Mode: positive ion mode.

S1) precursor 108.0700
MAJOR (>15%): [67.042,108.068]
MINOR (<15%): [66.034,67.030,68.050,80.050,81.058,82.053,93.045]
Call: Small ions: 93.045 C5H5N2+, 80.050 C5H6N+, 68.050 C4H6N+, 67.030 C3H3N2+, 66.034 C4H4N+. Observed at 6.8 min.

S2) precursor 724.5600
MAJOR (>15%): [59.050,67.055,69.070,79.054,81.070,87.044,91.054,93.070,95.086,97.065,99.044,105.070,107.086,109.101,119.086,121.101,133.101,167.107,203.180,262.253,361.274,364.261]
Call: Small ions: 119.086 C9H11+, 109.101 C8H13+, 107.086 C8H11+, 105.070 C8H9+, 99.044 C5H7O2+, 97.065 C6H9O+, 95.086 C7H11+, 93.070 C7H9+, 91.054 C7H7+, 87.044 C4H7O2+, 81.070 C6H9+, 79.054 C6H7+, 69.070 C5H9+, 67.055 C5H7+, 59.050 C3H7O+. Observed at 6.8 min.

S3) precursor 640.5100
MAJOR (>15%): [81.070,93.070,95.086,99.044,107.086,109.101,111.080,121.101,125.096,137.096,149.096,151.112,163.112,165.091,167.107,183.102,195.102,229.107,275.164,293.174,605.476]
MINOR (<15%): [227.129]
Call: Small ions: 163.112 C11H15O+, 151.112 C10H15O+, 149.096 C10H13O+, 137.096 C9H13O+, 111.080 C7H11O+, 109.101 C8H13+, 107.086 C8H11+, 99.044 C5H7O2+, 95.086 C7H11+, 93.070 C7H9+, 81.070 C6H9+. Observed at 6.7 min.

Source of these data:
Sample origin: Homo sapiens
Acquired on: Q Exactive
Method: C18 positive ESI, Q Exactive
Clinical group: healthy
Extract: ethanol-water (9:1)
Material: oral cavity
Project: Amerindians UrbanizationGradient
Tags: feces, urine, skin, urban
Repository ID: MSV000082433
